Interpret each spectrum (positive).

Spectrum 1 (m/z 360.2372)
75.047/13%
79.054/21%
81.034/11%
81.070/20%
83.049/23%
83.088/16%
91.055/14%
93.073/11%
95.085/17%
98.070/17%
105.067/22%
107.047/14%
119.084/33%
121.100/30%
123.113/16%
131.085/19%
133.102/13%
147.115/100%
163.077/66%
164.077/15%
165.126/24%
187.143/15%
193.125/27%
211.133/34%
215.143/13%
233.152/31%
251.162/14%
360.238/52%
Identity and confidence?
Best ion formula, uncertain: C18H34NO6+. RT = 4.5 min

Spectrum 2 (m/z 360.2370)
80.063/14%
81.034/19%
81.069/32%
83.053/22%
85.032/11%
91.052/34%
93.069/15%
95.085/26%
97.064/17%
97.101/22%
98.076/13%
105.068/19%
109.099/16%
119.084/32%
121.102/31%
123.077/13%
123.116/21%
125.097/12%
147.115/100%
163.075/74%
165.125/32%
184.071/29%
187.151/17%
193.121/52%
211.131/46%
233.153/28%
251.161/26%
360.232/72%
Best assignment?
By mass alone: 123.116 C9H15+, 97.101 C7H13+, 97.064 C6H9O+, 95.085 C7H11+, 93.069 C7H9+, 81.069 C6H9+. No confident formula. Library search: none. RT = 4.5 min

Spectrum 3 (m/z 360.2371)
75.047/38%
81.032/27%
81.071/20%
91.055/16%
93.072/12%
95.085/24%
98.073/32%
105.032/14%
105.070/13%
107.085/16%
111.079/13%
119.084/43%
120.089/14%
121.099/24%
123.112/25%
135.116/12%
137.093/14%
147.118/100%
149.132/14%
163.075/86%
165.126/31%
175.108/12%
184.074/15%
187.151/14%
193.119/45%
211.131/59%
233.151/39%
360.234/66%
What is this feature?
Best ion formula, uncertain: C18H34NO6+. This scan alone may not settle the call. RT = 4.5 min

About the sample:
Organism: Euphorbia acanthothamnos
MS platform: maXis
This injection: extract: ethyl acetate then acetonitrile; setting: botanical garden greenhouse; method: LC-MS/MS reverse phase C18, ESI positive, qTOF maXis II; material: whole plant, pooled specimens
Project: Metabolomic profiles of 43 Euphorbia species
